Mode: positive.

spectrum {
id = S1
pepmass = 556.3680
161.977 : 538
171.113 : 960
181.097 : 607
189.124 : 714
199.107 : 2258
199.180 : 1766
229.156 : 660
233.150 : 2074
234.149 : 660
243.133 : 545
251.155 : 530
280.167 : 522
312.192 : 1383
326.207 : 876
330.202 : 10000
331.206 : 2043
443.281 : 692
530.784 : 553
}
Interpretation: Unassigned. Retention 5.4 min.

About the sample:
Organism or sample type: Sorangium cellulosum
MS platform: maXis 4G
Run details: medium: P medium; strain: So ceGT47; method: SPL-MS2; extract: culture extract
Dataset: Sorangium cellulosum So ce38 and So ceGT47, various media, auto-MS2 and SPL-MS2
